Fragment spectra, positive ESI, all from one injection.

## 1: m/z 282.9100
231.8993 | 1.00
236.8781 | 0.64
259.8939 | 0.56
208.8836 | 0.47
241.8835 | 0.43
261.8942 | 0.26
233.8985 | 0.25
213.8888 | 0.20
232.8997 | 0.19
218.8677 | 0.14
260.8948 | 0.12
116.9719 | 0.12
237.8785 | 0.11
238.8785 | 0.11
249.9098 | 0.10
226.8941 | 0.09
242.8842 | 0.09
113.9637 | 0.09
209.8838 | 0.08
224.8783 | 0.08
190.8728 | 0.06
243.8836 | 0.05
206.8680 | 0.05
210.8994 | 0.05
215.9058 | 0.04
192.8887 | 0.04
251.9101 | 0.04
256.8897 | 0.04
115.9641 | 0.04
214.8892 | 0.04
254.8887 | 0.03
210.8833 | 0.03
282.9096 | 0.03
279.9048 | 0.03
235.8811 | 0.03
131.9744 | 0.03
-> Likely inorganic or metal-containing ion. Estimated probability 0.80. Retention time: 7.8 min.

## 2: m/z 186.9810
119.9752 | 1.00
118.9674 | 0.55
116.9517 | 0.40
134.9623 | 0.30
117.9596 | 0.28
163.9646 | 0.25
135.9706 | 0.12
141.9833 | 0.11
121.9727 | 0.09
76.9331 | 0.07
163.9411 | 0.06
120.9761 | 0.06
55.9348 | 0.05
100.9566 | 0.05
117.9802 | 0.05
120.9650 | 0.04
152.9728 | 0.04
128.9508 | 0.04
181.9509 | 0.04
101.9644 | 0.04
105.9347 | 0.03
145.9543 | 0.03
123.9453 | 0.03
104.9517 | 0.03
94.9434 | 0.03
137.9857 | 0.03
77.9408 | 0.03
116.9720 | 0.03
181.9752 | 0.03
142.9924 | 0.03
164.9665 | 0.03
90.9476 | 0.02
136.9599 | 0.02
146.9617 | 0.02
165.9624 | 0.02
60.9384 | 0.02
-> Likely inorganic or metal-containing ion. Estimated probability 0.80. Retention time: 7.8 min.

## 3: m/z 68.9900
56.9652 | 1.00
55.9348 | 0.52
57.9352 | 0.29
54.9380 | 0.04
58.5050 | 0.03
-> Likely inorganic or metal-containing ion. Estimated probability 0.80. Retention time: 7.8 min.

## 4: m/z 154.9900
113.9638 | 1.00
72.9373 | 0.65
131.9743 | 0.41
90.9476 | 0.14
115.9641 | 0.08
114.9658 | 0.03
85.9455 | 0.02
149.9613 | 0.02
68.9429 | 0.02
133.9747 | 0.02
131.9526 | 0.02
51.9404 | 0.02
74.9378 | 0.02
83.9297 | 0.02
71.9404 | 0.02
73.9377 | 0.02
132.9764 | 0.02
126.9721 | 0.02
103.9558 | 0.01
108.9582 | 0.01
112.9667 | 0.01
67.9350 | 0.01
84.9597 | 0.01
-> Likely inorganic or metal-containing ion. Estimated probability 0.80. Retention time: 7.8 min.

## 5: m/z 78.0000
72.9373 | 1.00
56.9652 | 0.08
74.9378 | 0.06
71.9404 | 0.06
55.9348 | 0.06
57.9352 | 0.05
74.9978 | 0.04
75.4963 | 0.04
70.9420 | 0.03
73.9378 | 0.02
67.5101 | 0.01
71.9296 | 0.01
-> Likely inorganic or metal-containing ion. Estimated probability 0.80. Retention time: 7.8 min.

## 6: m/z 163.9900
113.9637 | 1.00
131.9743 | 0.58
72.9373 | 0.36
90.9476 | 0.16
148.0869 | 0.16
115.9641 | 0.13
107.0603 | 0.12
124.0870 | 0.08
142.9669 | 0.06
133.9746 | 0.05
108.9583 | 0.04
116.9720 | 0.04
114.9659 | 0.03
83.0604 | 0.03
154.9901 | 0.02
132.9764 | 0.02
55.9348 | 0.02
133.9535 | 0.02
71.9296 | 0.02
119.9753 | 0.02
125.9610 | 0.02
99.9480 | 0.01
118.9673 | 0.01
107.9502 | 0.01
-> Likely inorganic or metal-containing ion. Estimated probability 0.80. Retention time: 7.8 min.

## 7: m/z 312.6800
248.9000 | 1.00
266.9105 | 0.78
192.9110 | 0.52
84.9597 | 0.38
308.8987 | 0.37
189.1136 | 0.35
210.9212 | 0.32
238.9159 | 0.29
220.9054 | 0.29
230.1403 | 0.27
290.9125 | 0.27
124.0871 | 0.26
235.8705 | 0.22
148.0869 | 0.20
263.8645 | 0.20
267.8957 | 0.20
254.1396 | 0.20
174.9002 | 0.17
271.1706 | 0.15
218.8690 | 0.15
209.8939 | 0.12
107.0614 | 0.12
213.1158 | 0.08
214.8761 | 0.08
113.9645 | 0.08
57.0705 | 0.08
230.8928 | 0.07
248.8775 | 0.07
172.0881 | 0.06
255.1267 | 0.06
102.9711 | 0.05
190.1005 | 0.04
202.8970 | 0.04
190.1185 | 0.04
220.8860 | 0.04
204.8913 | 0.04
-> Likely inorganic or metal-containing ion. Estimated probability 0.80. Retention time: 7.8 min.

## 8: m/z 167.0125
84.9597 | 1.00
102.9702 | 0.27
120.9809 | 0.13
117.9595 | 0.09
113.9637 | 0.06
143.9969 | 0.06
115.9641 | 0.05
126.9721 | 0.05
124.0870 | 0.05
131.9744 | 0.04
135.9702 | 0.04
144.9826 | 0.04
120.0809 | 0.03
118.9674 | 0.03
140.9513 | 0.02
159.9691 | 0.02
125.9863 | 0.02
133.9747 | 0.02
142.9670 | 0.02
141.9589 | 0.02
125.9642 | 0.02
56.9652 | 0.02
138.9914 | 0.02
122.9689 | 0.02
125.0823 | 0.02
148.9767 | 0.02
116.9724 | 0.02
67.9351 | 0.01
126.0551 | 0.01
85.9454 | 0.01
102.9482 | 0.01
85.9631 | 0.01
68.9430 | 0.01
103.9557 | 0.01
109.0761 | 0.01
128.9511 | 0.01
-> Likely inorganic or metal-containing ion. Estimated probability 0.80. Retention time: 7.9 min.

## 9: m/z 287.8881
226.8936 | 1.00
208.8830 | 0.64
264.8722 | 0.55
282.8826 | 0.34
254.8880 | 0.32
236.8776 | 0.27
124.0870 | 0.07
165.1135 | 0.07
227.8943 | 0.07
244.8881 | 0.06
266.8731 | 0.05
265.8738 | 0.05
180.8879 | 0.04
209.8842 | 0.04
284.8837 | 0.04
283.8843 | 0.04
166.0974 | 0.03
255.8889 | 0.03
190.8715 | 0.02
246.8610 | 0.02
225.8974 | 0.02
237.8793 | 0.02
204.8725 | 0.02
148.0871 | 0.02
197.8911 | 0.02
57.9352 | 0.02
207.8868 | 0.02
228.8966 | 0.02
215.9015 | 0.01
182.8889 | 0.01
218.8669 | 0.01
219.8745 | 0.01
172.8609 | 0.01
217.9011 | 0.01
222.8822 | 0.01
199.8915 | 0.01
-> Likely inorganic or metal-containing ion. Estimated probability 0.80. Retention time: 7.9 min.

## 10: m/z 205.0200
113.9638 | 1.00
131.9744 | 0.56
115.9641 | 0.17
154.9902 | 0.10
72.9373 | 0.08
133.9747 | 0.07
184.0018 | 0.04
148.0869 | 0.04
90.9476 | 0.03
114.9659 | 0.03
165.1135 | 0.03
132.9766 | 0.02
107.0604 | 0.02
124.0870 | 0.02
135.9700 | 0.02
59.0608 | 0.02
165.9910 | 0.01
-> Likely inorganic or metal-containing ion. Estimated probability 0.80. Retention time: 7.9 min.

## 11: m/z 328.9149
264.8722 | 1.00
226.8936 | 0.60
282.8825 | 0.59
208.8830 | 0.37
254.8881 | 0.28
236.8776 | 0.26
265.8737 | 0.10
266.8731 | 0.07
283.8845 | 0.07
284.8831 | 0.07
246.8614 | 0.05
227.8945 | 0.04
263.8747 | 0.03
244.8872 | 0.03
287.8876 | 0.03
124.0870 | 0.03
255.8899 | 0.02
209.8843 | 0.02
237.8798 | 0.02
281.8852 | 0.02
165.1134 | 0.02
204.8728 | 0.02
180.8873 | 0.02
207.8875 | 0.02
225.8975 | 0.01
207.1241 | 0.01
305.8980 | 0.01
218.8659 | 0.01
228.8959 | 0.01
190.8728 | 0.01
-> Likely inorganic or metal-containing ion. Estimated probability 0.80. Retention time: 7.9 min.

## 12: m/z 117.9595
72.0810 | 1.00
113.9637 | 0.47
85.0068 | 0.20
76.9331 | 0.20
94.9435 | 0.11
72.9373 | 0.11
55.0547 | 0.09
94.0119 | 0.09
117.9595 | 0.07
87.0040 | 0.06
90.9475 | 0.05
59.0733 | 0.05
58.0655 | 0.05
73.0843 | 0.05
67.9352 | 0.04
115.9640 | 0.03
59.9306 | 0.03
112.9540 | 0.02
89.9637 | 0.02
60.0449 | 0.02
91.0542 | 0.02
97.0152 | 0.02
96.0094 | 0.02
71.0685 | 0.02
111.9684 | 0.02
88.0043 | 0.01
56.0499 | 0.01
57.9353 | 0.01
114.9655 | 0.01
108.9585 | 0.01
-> Mass differences fit CH3NO to 72.9373. Retention time: 7.9 min.

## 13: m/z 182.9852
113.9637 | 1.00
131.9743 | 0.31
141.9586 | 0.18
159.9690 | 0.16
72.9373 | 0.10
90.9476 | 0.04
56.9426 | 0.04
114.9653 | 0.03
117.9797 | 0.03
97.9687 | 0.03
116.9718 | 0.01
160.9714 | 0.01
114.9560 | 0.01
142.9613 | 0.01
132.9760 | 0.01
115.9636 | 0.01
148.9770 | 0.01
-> Likely inorganic or metal-containing ion. Estimated probability 0.80. Retention time: 7.9 min.

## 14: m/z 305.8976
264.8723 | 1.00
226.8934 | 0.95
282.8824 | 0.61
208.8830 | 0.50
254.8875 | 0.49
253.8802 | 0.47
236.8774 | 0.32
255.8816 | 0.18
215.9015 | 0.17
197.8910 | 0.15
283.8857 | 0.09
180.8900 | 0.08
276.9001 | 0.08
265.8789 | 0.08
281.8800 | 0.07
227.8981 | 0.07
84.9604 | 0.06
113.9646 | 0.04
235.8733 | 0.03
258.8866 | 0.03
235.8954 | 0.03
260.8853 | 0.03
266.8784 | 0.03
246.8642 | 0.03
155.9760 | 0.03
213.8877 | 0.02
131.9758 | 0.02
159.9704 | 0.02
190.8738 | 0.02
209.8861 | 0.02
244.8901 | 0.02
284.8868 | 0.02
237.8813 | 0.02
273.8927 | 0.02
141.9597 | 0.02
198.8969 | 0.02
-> Likely inorganic or metal-containing ion. Estimated probability 0.80. Retention time: 7.9 min.

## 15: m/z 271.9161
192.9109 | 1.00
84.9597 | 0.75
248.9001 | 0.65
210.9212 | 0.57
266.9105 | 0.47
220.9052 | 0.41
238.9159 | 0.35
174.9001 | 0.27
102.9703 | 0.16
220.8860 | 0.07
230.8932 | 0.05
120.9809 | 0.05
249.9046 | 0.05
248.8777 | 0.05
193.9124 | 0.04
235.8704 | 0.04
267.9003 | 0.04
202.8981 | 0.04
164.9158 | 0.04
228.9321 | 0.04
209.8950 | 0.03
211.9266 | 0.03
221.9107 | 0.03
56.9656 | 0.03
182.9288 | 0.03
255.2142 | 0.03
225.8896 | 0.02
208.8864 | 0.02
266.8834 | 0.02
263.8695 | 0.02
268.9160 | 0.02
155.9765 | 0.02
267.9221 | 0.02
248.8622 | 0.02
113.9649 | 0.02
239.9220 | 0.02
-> Likely inorganic or metal-containing ion. Estimated probability 0.80. Retention time: 7.9 min.

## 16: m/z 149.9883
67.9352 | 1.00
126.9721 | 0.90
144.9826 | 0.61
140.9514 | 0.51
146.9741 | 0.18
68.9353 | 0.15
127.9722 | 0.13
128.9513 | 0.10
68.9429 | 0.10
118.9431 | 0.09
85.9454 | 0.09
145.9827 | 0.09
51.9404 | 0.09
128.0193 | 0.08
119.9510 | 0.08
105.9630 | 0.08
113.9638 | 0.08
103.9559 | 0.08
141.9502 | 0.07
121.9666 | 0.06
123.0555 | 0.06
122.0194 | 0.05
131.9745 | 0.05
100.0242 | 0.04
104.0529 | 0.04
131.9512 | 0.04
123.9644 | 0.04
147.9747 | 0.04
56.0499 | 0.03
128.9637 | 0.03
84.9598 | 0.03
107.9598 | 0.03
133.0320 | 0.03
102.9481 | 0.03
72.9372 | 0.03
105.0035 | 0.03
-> Likely inorganic or metal-containing ion. Estimated probability 0.80. Retention time: 7.9 min.

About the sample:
Organism or sample type: Mus musculus
Instrument: Q Exactive
Preparation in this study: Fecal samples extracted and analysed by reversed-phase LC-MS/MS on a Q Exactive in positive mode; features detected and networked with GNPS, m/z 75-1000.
Genotype: Ldlr knockout
Method: RPLC positive mode Q Exactive
Time: age 16 weeks
Medium: high-fat diet
Treatment: intermittent hypoxia and hypercapnia
Health: obstructive sleep apnea model
Material: feces
Title: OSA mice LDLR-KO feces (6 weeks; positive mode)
